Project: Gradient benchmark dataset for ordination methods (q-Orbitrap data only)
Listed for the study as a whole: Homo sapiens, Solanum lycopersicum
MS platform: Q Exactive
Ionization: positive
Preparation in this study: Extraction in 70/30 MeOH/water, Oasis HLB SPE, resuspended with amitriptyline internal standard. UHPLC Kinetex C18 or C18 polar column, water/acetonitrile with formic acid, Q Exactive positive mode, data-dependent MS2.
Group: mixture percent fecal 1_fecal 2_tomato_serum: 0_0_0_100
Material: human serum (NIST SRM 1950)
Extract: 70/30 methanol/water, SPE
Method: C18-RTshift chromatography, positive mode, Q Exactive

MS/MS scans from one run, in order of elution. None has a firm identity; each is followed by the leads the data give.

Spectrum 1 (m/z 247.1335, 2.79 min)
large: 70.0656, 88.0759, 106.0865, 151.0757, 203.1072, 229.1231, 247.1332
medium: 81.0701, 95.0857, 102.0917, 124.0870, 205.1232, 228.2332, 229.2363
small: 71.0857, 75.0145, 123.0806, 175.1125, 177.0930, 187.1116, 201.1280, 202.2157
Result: Mass differences fit H2O to 229.1231, C2H2O to 205.1232. By mass alone: 151.0757 C9H11O2+, 124.0870 C6H10N3+, 102.0917 C5H12NO+, 88.0759 C4H10NO+, 70.0656 C4H8N+.

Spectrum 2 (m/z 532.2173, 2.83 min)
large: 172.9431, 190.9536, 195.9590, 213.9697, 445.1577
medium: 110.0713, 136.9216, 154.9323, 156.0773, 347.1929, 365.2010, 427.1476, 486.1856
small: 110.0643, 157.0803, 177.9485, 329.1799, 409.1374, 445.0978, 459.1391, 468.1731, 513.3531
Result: By mass alone: 156.0773 C6H10N3O2+, 110.0713 C5H8N3+.

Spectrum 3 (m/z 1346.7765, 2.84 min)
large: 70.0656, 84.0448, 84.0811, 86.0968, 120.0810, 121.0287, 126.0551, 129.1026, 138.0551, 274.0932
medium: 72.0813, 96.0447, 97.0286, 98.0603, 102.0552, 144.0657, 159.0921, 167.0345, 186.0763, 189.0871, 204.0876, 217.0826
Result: By mass alone: 138.0551 C7H8NO2+, 129.1026 C6H13N2O+, 126.0551 C6H8NO2+, 84.0811 C5H10N+, 84.0448 C4H6NO+.

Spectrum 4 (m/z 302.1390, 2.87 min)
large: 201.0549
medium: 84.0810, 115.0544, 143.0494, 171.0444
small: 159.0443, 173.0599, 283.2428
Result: Fragments: 201.0549 C12H9O3+, 173.0599 C11H9O2+, 171.0444 C11H7O2+, 143.0494 C10H7O+, 115.0544 C9H7+, 84.0810 C5H10N+. [M+H]+ of C17H19NO4; a weak lead is O=C(C=CC=Cc1ccc2c(c1)OCO2)N1CCC(O)CC1 or something close to it. Confidence 0.51.
Candidates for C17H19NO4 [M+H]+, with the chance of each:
O=C(C=CC=Cc1ccc2c(c1)OCO2)N1CCCC(O)C1 (27%)
O=C(C=CC=Cc1ccc2c(c1)OCO2)N1CCC(O)CC1 (24%)
something else (49%)

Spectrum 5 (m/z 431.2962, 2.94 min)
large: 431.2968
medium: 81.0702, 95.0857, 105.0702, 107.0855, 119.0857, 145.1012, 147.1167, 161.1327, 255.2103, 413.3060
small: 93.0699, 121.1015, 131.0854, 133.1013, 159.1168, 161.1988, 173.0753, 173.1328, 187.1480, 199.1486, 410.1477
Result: By mass alone: 161.1327 C12H17+, 147.1167 C11H15+, 145.1012 C11H13+, 119.0857 C9H11+, 81.0702 C6H9+.

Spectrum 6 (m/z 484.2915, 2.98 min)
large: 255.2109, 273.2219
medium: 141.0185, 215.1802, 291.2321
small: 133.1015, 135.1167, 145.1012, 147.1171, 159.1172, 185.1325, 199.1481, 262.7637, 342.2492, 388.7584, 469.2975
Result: [M+NH4]+ of C25H38O8; probably Androsterone glucuronide, CC12CCC3C(CCC4CC(OC5OC(C(=O)O)C(O)C(O)C5O)CCC43C)C1CCC2=O or a near isomer. Confidence 0.73.
Candidates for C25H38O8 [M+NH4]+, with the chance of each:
Androsterone glucuronide, CC12CCC3C(CCC4CC(OC5OC(C(=O)O)C(O)C(O)C5O)CCC43C)C1CCC2=O (73%)
5alpha-dihydrotestosterone 17-O-(beta-glucuronate), CC12CCC(=O)CC1CCC1C2CCC2(C)C(OC3OC(C(=O)O)C(O)C(O)C3O)CCC12 (5%)
something else (22%)

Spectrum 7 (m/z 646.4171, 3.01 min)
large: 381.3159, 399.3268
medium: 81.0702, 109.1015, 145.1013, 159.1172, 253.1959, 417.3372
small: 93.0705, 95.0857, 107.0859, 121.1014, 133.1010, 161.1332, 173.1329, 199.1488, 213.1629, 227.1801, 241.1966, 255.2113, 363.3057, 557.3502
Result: Ion C33H60NO11+, likely [M+NH4]+ of C33H56O11; structure open.

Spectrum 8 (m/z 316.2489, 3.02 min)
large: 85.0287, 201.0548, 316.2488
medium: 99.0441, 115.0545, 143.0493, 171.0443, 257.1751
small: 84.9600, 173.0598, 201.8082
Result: Mass differences fit C3H9N to 257.1751. The ion is C17H34NO4+. Class: Fatty Acyls. Confidence 0.94.

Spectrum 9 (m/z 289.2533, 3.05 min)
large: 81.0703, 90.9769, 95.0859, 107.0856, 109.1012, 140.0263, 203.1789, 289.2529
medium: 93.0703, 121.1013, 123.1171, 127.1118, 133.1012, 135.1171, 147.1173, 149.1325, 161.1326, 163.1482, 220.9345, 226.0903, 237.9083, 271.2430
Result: Mass differences fit H2O to 271.2430. The ion is C20H33O+. Confidence 1.00.
Candidates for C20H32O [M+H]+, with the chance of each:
Ethylestrenol, CCC1(O)CCC2C3CCC4=CCCCC4C3CCC21C (7%)
CC12C=CC3(CCC4C(C)(CO)CCCC4(C)C3CC1)C2 (4%)
something else (89%)

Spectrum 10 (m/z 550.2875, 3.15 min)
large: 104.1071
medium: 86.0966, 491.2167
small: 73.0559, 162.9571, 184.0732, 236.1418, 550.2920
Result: By mass alone: 104.1071 C5H14NO+, 86.0966 C5H12N+.

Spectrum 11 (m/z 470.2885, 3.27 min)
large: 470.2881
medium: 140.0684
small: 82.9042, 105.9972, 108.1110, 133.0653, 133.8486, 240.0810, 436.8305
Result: The ion is C26H41NNaO5+. This ion alone may not settle the call.

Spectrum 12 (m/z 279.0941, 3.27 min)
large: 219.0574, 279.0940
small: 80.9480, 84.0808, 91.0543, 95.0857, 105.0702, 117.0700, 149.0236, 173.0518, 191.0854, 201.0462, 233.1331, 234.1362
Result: Mass differences fit C6H6 to 201.0462. Tentative composition C18H16OP+.

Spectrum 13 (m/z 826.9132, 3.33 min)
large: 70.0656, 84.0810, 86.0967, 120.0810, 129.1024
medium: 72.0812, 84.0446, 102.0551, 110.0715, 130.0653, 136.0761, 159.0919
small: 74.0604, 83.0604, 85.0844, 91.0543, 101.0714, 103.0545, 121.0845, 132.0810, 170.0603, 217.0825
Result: By mass alone: 129.1024 C6H13N2O+, 120.0810 C8H10N+, 86.0967 C5H12N+, 84.0810 C5H10N+, 70.0656 C4H8N+.

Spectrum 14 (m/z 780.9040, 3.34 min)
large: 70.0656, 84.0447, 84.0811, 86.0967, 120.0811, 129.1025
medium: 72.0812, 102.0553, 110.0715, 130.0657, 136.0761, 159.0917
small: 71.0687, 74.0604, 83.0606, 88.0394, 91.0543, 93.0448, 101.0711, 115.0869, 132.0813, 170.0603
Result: By mass alone: 129.1025 C6H13N2O+, 86.0967 C5H12N+, 84.0811 C5H10N+, 84.0447 C4H6NO+, 70.0656 C4H8N+.

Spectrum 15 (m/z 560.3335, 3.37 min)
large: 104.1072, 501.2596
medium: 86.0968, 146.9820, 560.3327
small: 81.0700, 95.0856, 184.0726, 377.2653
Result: Mass differences fit C3H9N to 501.2596. Main product ions: 501.2596 C23H43NaO8P+, 146.9820 C2H5NaO4P+, 104.1072 C5H14NO+. Likely the lipid LPC 18:1;O (C26H52NO8P, [M+Na]+). Confidence 0.88.

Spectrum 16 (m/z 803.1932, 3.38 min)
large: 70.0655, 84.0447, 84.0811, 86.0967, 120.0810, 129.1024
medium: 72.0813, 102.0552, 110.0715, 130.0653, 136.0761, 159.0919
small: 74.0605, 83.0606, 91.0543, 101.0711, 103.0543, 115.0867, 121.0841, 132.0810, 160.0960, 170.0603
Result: By mass alone: 129.1024 C6H13N2O+, 86.0967 C5H12N+, 84.0811 C5H10N+, 84.0447 C4H6NO+, 70.0655 C4H8N+.

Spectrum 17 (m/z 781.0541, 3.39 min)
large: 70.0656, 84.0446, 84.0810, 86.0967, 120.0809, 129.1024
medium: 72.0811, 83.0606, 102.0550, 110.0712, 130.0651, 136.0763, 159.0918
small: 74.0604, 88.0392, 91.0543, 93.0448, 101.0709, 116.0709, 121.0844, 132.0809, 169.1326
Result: By mass alone: 120.0809 C8H10N+, 86.0967 C5H12N+, 84.0810 C5H10N+, 84.0446 C4H6NO+, 70.0656 C4H8N+.

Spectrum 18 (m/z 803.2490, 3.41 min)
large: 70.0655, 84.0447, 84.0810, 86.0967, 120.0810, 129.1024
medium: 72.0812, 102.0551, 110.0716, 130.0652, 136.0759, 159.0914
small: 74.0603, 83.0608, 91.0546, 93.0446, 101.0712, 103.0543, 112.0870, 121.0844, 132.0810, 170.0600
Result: By mass alone: 129.1024 C6H13N2O+, 120.0810 C8H10N+, 86.0967 C5H12N+, 84.0810 C5H10N+, 70.0655 C4H8N+.

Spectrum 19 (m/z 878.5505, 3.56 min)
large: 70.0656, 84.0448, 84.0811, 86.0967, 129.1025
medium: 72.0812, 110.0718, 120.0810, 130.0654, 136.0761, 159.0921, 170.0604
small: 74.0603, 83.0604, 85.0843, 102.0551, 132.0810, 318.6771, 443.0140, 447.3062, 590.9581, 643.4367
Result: By mass alone: 129.1025 C6H13N2O+, 86.0967 C5H12N+, 84.0811 C5H10N+, 84.0448 C4H6NO+, 70.0656 C4H8N+.

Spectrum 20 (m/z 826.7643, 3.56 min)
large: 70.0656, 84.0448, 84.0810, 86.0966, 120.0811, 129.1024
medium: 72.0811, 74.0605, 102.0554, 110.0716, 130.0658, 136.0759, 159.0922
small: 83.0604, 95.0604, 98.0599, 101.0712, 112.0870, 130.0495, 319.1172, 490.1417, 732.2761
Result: By mass alone: 129.1024 C6H13N2O+, 120.0811 C8H10N+, 86.0966 C5H12N+, 84.0810 C5H10N+, 70.0656 C4H8N+.

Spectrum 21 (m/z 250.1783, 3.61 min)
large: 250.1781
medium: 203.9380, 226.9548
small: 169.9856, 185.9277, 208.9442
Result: The ion is C13H25NNaO2+. This ion alone may not settle the call.

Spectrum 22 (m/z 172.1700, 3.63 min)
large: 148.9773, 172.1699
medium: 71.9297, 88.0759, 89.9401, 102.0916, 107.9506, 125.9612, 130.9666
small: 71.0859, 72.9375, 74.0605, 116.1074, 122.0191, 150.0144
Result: Fragments: 102.0916 C5H12NO+, 88.0759 C4H10NO+. Ion C10H22NO+, likely [M+H]+ of C10H21NO; structure open. Some main peaks are unassigned, so the spectrum may be mixed.
